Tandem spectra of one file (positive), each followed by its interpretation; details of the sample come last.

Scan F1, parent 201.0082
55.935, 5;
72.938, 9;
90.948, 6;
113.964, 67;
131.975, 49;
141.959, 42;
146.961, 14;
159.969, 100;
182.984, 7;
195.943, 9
Likely inorganic or metal-containing ion. Confidence 0.80. tR 8.8 min.

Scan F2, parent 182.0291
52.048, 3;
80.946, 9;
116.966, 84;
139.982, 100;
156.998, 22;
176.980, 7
Likely inorganic or metal-containing ion. Confidence 0.80. tR 8.8 min.

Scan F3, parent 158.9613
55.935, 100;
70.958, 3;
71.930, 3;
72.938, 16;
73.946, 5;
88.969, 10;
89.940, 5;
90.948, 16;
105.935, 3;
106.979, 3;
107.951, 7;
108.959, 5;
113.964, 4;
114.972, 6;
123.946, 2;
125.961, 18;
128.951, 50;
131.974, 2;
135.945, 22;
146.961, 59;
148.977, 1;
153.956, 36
Likely inorganic or metal-containing ion. Confidence 0.80. tR 8.8 min.

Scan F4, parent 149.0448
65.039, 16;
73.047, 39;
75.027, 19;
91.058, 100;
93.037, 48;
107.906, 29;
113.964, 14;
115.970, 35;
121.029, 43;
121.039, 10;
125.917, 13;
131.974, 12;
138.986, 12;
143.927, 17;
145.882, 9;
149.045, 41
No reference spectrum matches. No formula scored well. By mass alone: 121.039 C6H5N2O+. tR 8.8 min.

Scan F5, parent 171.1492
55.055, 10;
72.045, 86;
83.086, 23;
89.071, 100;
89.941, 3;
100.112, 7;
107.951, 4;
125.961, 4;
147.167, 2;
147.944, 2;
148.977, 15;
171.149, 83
C9H19N2O+; most likely C9H18N2O as [M+H]+. No structure assigned. Confidence 0.90. tR 8.8 min.
Peak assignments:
  171.149 = C9H19N2O+ precursor
  100.112 = C6H14N+
  89.071 = C3H9N2O+
  83.086 = C6H11+
  72.045 = C3H6NO+
  55.055 = C4H7+
Chance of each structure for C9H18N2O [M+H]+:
  3-Cyclohexyl-1,1-dimethylurea, CN(C)C(=O)NC1CCCCC1, p=0.28
  none of these, p=0.72

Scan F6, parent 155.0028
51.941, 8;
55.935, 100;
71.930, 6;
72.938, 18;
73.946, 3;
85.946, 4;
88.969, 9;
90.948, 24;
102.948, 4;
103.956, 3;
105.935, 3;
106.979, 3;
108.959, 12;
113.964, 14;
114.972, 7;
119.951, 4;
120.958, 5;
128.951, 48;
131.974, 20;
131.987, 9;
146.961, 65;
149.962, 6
Likely inorganic or metal-containing ion. Confidence 0.80. tR 8.8 min.

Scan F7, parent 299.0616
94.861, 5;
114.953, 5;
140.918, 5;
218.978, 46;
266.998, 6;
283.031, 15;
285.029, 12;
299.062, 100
Best ion formula, uncertain: C12H16N2O3PS+. This scan alone may not settle the call. Confidence 0.69. tR 8.8 min.
Peak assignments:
  299.062 = C12H16N2O3PS+ precursor
  283.031 = C11H12N2O3PS+

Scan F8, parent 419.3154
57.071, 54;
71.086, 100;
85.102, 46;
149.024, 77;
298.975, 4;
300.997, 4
C26H43O4+; most likely C26H42O4 as [M+H]+. No structure assigned. Class: Benzene and substituted derivatives. Confidence 0.98. tR 8.8 min.
Peak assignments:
  149.024 = C8H5O3+
  85.102 = C6H13+
  71.086 = C5H11+
  57.071 = C4H9+
Chance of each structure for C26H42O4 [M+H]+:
  Diisononyl phthalate, CC(C)CCCCCCOC(=O)c1ccccc1C(=O)OCCCCCCC(C)C, p=0.30
  Bis(3,5,5-trimethylhexyl) phthalate, CC(CCOC(=O)c1ccccc1C(=O)OCCC(C)CC(C)(C)C)CC(C)(C)C, p=0.05
  bis(2,4-dimethylheptyl) benzene-1,2-dicarboxylate, CCCC(C)CC(C)COC(=O)c1ccccc1C(=O)OCC(C)CC(C)CCC, p=0.03
  none of these, p=0.62

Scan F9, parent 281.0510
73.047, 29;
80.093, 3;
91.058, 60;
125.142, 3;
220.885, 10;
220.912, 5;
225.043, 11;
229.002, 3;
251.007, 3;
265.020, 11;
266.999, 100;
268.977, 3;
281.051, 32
Likely siloxane background ion. Confidence 0.95. tR 8.8 min.

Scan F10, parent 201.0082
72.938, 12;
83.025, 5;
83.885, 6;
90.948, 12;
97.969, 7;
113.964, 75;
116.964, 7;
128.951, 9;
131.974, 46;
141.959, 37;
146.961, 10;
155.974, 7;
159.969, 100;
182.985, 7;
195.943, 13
Likely inorganic or metal-containing ion. Confidence 0.80. tR 8.9 min.

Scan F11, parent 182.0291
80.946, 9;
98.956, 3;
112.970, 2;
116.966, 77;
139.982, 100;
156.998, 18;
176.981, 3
Likely inorganic or metal-containing ion. Confidence 0.80. tR 8.9 min.

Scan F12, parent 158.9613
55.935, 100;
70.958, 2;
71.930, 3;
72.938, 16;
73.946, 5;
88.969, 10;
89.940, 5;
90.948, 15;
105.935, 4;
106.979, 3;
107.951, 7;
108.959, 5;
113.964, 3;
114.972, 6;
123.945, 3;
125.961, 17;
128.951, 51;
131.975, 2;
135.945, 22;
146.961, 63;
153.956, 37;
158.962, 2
Likely inorganic or metal-containing ion. Confidence 0.80. tR 8.9 min.

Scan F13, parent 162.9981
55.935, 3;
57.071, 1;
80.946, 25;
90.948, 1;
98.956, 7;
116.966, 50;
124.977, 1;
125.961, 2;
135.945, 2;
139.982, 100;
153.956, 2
Likely inorganic or metal-containing ion. Confidence 0.80. tR 8.9 min.

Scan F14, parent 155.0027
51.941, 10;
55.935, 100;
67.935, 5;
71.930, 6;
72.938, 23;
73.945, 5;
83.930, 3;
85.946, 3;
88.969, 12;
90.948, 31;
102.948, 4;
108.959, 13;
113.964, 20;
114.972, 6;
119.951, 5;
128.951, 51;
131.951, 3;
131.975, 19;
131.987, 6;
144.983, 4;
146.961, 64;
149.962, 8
Likely inorganic or metal-containing ion. Confidence 0.80. tR 8.9 min.

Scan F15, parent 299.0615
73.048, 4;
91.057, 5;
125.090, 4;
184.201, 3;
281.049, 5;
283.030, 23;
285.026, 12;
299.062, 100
Likely metal adduct ion. Confidence 0.52. tR 8.9 min.

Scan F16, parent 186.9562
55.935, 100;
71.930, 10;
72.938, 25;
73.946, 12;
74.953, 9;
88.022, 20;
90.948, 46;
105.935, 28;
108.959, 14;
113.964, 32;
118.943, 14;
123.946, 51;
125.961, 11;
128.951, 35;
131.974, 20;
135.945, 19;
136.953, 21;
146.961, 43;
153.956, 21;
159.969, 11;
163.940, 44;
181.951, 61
Likely inorganic or metal-containing ion. Confidence 0.80. tR 8.9 min.

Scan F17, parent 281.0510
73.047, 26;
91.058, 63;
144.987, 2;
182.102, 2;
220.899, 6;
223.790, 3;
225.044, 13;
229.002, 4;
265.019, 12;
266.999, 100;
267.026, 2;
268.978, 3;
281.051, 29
Likely siloxane background ion. Confidence 0.95. tR 8.9 min.

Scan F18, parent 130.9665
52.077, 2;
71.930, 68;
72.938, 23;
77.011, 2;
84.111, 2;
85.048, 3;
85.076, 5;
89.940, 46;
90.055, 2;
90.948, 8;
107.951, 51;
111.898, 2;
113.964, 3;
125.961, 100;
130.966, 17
Likely inorganic or metal-containing ion. Confidence 0.80. tR 8.9 min.

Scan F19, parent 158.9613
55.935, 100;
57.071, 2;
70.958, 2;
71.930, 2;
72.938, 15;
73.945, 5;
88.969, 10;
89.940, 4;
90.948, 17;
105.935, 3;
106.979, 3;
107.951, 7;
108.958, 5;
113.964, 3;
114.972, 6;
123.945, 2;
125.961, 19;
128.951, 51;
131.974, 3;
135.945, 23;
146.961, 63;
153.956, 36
Likely inorganic or metal-containing ion. Confidence 0.80. tR 8.9 min.

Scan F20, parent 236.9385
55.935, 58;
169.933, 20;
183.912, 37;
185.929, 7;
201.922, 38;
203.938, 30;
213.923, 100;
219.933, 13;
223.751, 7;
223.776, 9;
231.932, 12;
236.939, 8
Likely inorganic or metal-containing ion. Confidence 0.80. tR 8.9 min.

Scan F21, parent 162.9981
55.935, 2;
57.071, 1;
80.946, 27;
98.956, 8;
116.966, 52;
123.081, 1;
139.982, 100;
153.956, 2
Likely inorganic or metal-containing ion. Confidence 0.80. tR 9.0 min.

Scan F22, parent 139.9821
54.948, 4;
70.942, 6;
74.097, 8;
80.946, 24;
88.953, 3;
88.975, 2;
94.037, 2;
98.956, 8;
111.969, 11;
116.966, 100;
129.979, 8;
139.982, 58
Likely inorganic or metal-containing ion. Confidence 0.80. tR 9.0 min.

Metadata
Listed for the study as a whole: Botrytis cinerea, Bacillus subtilis
Acquired on: Q Exactive HF
Study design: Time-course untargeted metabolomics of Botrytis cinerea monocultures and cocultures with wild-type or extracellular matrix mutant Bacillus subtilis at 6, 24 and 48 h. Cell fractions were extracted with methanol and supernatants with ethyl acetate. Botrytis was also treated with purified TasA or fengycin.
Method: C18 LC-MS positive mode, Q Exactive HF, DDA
Data set: Botrytis-Bacillus - Interaction
Tags: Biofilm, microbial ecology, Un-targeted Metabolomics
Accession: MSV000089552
